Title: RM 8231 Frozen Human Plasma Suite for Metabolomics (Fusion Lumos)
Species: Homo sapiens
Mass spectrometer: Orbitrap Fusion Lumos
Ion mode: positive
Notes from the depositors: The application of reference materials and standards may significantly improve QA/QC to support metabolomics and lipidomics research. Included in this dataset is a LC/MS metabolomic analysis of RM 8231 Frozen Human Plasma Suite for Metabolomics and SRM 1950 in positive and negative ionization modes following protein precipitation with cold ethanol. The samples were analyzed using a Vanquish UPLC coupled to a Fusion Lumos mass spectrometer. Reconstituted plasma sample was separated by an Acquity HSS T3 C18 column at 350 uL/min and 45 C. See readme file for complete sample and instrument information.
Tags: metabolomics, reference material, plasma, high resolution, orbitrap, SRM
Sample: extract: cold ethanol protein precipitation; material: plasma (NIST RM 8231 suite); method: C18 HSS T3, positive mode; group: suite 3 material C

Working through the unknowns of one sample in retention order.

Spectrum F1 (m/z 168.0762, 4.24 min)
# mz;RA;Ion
168.0776;27;C7H10N3O2+ (precursor)
150.0541;19;
140.0810;100;C6H10N3O+ (loss of CO)
132.0800;6;
126.0539;15;C6H8NO2+ (loss of CH2N2)
124.0387;8;C6H6NO2+ (loss of CH4N2)
122.0956;14;
122.0683;4;
122.0593;23;
119.9489;5;
114.0654;13;C4H8N3O+ (loss of C3H2O)
112.0861;22;C5H10N3+ (loss of C2O2)
112.0753;6;C6H10NO+ (loss of CN2O)
112.0385;6;C5H6NO2+ (loss of C2H4N2)
102.9695;5;
98.0597;7;C5H8NO+ (loss of C2H2N2O)
95.0481;7;C6H7O+ (loss of CH3N3O)
94.0706;6;
94.0644;25;C6H8N+ (loss of CH2N2O2)
91.9548;10;
90.9471;7;
84.9590;41;
84.0438;7;C4H6NO+ (loss of C3H4N2O)
80.0570;6;
80.0488;6;C5H6N+ (loss of C2H4N2O2)
70.0646;8;C4H8N+ (loss of C3H2N2O2)
69.0442;36;C3H5N2+ (loss of C4H5NO2)
67.0539;6;C5H7+ (loss of C2H3N3O2)
59.9400;8;
56.9643;16;
56.0491;8;C3H6N+ (loss of C4H4N2O2)
55.9340;21;
55.0538;8;C4H7+ (loss of C3H3N3O2)
55.0174;5;C3H3O+ (loss of C4H7N3O)
53.0382;6;C4H5+ (loss of C3H5N3O2)
50.9789;4;
Interpretation: Ion formula probably C7H10N3O2+. This scan alone may not settle the call.

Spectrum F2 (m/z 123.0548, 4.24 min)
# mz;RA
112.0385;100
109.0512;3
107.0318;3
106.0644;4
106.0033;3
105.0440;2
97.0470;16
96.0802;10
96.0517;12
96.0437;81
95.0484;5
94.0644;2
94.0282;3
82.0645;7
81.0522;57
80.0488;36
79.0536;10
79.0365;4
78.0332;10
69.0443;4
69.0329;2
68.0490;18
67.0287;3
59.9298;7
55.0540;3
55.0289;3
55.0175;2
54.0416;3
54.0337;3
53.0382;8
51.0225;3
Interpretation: Likely formula C6H6N2O ([M+H]+, ion C6H7N2O+). Some main peaks are unassigned, so the spectrum may be mixed.

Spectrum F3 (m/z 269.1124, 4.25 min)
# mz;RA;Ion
242.0679;2;
224.1100;16;
183.0835;44;
182.0803;15;C9H12NO3+ (loss of C3H5NO2)
179.0881;5;
166.0570;43;
165.0537;21;C9H9O3+ (loss of C3H8N2O2)
161.0776;5;
148.0468;8;
147.0429;4;C9H7O2+ (loss of C3H10N2O3)
137.0782;57;
136.0748;33;C8H10NO+ (loss of C4H7NO4)
127.0852;4;
124.0470;9;
123.0432;9;C7H7O2+ (loss of C5H10N2O3)
120.0519;8;
119.0484;6;C8H7O+ (loss of C4H10N2O4)
87.0546;4;
84.9591;4;
79.0164;2;
70.0649;5;C4H8N+ (loss of C8H9NO5)
61.0473;15;
60.0439;100;C2H6NO+
55.0539;2;
Interpretation: [M+H]+ of C12H16N2O5; a weak lead is Ser-Tyr, NC(CO)C(=O)NC(Cc1ccc(O)cc1)C(=O)O or something close to it. Class: Carboxylic acids and derivatives.
Possible structures for C12H16N2O5 [M+H]+ (probability): 0.55 Ser-Tyr, NC(CO)C(=O)NC(Cc1ccc(O)cc1)C(=O)O; 0.45 not listed

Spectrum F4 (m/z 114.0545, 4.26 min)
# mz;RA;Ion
114.0543;100;C5H8NO2+ (precursor)
97.0106;30;
96.0801;10;
96.0436;12;C5H6NO+ (loss of H2O)
96.0267;4;
96.0074;7;
86.0706;38;
86.0593;24;C4H8NO+ (loss of CO)
84.0801;12;
82.0282;5;C4H4NO+ (loss of CH4O)
81.0571;3;
79.0536;11;
72.0803;7;
72.0438;24;C3H6NO+ (loss of C2H2O)
71.0315;39;
70.0646;20;C4H8N+ (loss of CO2)
70.0282;19;C3H4NO+ (loss of C2H4O)
69.0694;13;
69.0331;8;C4H5O+ (loss of CH3NO)
68.0490;96;C4H6N+ (loss of CH2O2)
58.0647;14;C3H8N+ (loss of C2O2)
58.0284;8;C2H4NO+ (loss of C3H4O)
56.9642;5;
56.0492;7;C3H6N+ (loss of C2H2O2)
55.9340;3;
55.0539;10;C4H7+ (loss of CHNO2)
55.0175;15;C3H3O+ (loss of C2H5NO)
54.0335;4;C3H4N+ (loss of C2H4O2)
53.0384;4;
Interpretation: Likely formula C5H7NO2 ([M+H]+, ion C5H8NO2+).

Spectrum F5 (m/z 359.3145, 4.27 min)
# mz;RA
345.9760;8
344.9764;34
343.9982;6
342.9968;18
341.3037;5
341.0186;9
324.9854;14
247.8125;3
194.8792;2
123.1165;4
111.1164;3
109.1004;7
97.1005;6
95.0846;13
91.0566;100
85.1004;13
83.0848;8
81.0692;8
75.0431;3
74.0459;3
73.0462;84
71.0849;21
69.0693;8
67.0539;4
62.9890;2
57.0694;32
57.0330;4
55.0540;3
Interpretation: The ion is C21H43O4+. Some main peaks are unassigned, so the spectrum may be mixed.

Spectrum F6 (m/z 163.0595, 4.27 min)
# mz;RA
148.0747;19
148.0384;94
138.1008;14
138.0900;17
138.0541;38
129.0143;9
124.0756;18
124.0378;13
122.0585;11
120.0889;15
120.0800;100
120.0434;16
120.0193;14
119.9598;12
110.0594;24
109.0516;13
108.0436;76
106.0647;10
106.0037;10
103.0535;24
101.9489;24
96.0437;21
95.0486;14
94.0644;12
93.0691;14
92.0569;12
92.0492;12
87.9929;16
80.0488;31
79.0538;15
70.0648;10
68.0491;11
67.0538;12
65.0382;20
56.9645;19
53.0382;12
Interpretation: Small ions: 110.0594 C6H8NO+, 108.0436 C6H6NO+, 96.0437 C5H6NO+, 95.0486 C6H7O+, 94.0644 C6H8N+, 93.0691 C7H9+, 92.0492 C6H6N+, 80.0488 C5H6N+, 70.0648 C4H8N+, 68.0491 C4H6N+, 53.0382 C4H5+. Formula: undetermined. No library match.

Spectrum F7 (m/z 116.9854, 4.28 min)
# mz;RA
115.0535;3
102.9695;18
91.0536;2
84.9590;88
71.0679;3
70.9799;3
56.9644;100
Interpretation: Reads as inorganic or metal-containing ion.

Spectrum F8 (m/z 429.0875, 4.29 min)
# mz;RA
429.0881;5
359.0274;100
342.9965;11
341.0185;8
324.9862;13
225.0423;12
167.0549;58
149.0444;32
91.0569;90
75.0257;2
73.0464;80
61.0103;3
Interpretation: Reads as siloxane background ion.
